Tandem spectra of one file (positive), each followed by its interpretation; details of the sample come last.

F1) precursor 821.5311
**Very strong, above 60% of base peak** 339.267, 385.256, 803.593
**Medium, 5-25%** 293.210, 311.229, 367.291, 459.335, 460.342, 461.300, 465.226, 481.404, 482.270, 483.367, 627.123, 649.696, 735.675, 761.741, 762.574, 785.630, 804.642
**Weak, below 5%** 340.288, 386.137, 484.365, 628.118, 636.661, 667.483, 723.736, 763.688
Best ion formula, uncertain: C46H78O10P+. A better scan would help confirm this. Retention 2281 s.

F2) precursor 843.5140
**Very strong, above 60% of base peak** 120.966, 339.289 [C21H39O3+]
**Strong, 25-60%** 385.273 [C25H37O3+], 407.255
**Medium, 5-25%** 91.054 [C7H7+], 93.070 [C7H9+], 95.086 [C7H11+], 105.070 [C8H9+], 107.086 [C8H11+], 109.101 [C8H13+], 119.086 [C9H11+], 121.101 [C9H13+], 131.085 [C10H11+], 133.101 [C10H13+], 135.117 [C10H15+], 176.992 [C3H7NaO5P+], 184.073, 195.003 [C3H9NaO6P+], 361.271 [C21H38NaO3+], 459.248 [C21H41NaO7P+], 505.231 [C25H39NaO7P+]
**Weak, below 5%** 97.101 [C7H13+], 117.070 [C9H9+], 145.101 [C11H13+], 265.253, 337.274, 425.266, 487.215
Likely formula C46H77O10P ([M+Na]+, ion C46H77NaO10P+). Retention 2216 s.

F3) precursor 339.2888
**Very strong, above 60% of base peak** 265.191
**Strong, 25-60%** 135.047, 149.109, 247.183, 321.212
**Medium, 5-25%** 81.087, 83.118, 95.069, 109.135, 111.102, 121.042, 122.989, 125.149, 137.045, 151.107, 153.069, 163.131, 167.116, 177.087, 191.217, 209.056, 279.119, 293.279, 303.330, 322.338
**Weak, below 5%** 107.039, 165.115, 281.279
The ion is C21H39O3+. A better scan would help confirm this. Some main peaks are unassigned, so the spectrum may be mixed. Retention 2221 s.

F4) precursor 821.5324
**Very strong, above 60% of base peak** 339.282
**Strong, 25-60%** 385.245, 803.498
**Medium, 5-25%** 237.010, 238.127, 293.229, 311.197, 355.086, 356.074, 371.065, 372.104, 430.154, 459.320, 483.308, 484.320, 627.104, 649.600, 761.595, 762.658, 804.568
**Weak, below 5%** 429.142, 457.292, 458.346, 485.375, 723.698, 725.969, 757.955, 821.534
Best ion formula, uncertain: C46H78O10P+. Retention 2212 s.

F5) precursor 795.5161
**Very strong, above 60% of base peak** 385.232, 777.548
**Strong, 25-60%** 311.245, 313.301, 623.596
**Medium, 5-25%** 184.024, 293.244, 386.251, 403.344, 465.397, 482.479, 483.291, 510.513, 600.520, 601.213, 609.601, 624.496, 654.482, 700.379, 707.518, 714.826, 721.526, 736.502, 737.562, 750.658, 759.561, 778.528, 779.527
The ion is C44H76O10P+. A better scan would help confirm this. Some main peaks are unassigned, so the spectrum may be mixed. Retention 2257 s.

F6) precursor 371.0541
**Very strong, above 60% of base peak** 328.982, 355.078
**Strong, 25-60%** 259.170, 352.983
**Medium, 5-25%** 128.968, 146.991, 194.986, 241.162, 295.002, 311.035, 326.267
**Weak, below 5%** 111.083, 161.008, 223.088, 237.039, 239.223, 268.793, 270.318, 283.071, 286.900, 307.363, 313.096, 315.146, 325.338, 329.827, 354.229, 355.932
Reads as metal adduct ion. A better scan would help confirm this. Retention 2203 s.

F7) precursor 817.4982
**Very strong, above 60% of base peak** 433.235
**Strong, 25-60%** 505.310 [C29H46O5P+], 799.540
**Medium, 5-25%** 313.349, 415.242 [C32H31+], 487.275, 600.577, 632.613, 645.602, 800.540
**Weak, below 5%** 184.050, 194.970, 314.226, 361.355, 362.364, 407.293, 425.366, 434.177, 506.207, 573.661, 599.771, 623.600, 630.736, 631.695, 743.551, 754.491, 772.622
Best ion formula, uncertain: C44H75NaO10P+. Retention 2261 s.

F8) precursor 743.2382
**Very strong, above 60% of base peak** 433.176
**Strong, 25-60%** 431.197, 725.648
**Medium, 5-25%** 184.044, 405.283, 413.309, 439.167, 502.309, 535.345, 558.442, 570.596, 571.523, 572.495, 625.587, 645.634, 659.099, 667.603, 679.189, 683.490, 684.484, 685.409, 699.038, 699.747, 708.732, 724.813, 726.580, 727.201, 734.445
Best ion formula, uncertain: C33H43O19+. A better scan would help confirm this. Retention 2198 s.

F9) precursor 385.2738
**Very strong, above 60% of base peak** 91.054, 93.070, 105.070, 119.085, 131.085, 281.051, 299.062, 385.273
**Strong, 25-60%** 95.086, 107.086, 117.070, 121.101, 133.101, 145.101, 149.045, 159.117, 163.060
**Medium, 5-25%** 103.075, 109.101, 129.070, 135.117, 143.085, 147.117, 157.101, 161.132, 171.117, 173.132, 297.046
Low-mass fragments fit 173.132 C13H17+, 171.117 C13H15+, 161.132 C12H17+, 159.117 C12H15+, 157.101 C12H13+, 147.117 C11H15+, 145.101 C11H13+, 143.085 C11H11+, 135.117 C10H15+, 133.101 C10H13+, 131.085 C10H11+, 129.070 C10H9+, 121.101 C9H13+, 119.085 C9H11+, 117.070 C9H9+, 109.101 C8H13+, 107.086 C8H11+, 105.070 C8H9+, 103.075 C5H11O2+, 95.086 C7H11+, 93.070 C7H9+, 91.054 C7H7+. No formula scored well. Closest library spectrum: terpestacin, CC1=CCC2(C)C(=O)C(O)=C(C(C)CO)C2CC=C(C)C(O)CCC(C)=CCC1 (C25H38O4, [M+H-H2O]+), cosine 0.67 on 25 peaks; too weak to name it. Retention 2214 s.

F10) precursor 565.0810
**Very strong, above 60% of base peak** 371.069 [C7H20N2O13P+ (loss of C9H7O3P)]
**Strong, 25-60%** 509.249, 547.479
**Medium, 5-25%** 477.153, 504.701, 520.528, 529.583, 546.631
**Weak, below 5%** 194.807, 253.244, 283.268, 297.330, 355.239, 401.221, 425.286, 446.398, 453.260, 460.274, 467.456, 472.370, 489.380, 503.532, 505.539, 506.916, 507.581, 519.074, 535.756, 548.466
[M+H]+ of C16H26N2O16P2; a weak lead is dTDP-D-glucose, Cc1cn(C2CC(O)C(COP(=O)(O)OP(=O)(O)OC3OC(CO)C(O)C(O)C3O)O2)c(=O)[nH]c1=O or something close to it. Retention 2176 s.
Structure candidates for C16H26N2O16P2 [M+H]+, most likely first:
  dTDP-D-glucose, Cc1cn(C2CC(O)C(COP(=O)(O)OP(=O)(O)OC3OC(CO)C(O)C(O)C3O)O2)c(=O)[nH]c1=O, p=58%
  none of these, p=42%

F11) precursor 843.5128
**Very strong, above 60% of base peak** 339.289 [C21H39O3+], 459.248 [C21H41NaO7P+]
**Strong, 25-60%** 120.966, 195.003 [C3H9NaO6P+], 385.273 [C25H37O3+], 407.255, 505.231 [C25H39NaO7P+]
**Medium, 5-25%** 91.054 [C7H7+], 93.070 [C7H9+], 95.086 [C7H11+], 105.070 [C8H9+], 107.086 [C8H11+], 119.086 [C9H11+], 121.101 [C9H13+], 131.085 [C10H11+], 133.101 [C10H13+], 135.117 [C10H15+], 145.101 [C11H13+], 176.992 [C3H7NaO5P+], 184.073, 361.271 [C21H38NaO3+], 379.281 [C21H40NaO4+], 425.266, 441.238, 487.220 [C25H37NaO6P+], 843.503
**Weak, below 5%** 97.101 [C7H13+], 109.101 [C8H13+]
Likely formula C46H77O10P ([M+Na]+, ion C46H77NaO10P+). Class: Glycerophospholipids. Retention 2283 s.

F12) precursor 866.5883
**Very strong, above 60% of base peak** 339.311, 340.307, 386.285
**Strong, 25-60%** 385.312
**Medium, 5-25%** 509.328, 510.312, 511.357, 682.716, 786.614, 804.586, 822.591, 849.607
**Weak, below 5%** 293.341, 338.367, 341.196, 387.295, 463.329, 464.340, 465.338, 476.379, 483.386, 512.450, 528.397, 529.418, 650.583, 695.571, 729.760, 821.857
Best ion formula, uncertain: C48H85NO10P+. A better scan would help confirm this. Retention 2272 s.

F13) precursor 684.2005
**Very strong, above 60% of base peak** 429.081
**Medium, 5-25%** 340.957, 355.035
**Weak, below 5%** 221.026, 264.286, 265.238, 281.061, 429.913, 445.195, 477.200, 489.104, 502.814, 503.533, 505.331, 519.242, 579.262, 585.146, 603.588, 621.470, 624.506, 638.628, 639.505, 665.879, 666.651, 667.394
Reads as siloxane background ion. A better scan would help confirm this. Retention 2178 s.

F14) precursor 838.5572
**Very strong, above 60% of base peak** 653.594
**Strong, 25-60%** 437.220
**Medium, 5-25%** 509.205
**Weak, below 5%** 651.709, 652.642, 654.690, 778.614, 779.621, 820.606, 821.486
Best ion formula, uncertain: C46H81NO10P+. Retention 2254 s.

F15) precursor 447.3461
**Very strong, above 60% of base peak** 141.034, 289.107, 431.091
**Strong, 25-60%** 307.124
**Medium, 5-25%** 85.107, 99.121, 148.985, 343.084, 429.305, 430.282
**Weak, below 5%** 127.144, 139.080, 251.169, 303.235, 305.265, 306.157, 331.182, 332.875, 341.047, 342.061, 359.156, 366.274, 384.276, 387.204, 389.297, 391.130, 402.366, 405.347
Best ion formula, uncertain: C28H47O4+. Some main peaks are unassigned, so the spectrum may be mixed. Retention 2204 s.

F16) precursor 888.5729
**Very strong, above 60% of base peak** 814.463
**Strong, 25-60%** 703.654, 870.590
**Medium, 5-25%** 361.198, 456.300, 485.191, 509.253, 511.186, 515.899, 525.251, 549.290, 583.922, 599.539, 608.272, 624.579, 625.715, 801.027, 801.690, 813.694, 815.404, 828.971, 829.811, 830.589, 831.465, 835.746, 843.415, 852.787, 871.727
Best ion formula, uncertain: C50H83NO10P+. Some main peaks are unassigned, so the spectrum may be mixed. Retention 2256 s.

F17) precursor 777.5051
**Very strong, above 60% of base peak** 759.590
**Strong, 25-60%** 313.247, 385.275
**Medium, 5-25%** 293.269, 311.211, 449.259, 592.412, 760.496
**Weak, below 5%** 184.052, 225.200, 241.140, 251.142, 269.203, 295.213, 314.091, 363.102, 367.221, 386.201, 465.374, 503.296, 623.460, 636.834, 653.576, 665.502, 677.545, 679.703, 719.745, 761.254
Best ion formula, uncertain: C44H74O9P+. This ion alone may not settle the call. Some main peaks are unassigned, so the spectrum may be mixed. Retention 2252 s.

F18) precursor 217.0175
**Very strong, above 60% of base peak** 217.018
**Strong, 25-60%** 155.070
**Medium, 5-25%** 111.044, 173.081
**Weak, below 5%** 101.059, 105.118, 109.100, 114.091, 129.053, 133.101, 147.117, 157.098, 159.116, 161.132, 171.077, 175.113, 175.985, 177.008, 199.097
Low-mass fragments fit 111.044 C6H7O2+. No formula scored well. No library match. Retention 2176 s.

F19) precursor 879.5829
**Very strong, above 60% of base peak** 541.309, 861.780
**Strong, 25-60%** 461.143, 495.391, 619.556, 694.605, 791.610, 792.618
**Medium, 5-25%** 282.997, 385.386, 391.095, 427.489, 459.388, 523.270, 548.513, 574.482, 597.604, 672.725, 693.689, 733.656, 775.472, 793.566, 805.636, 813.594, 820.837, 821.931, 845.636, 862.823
Best ion formula, uncertain: C48H84N2O10P+. This ion alone may not settle the call. Retention 2266 s.

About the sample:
Organism: Mus musculus
MS platform: LTQ Orbitrap Velos Pro
Method: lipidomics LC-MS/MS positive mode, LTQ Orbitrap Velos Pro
Time: 7 days
Material: lung
Study: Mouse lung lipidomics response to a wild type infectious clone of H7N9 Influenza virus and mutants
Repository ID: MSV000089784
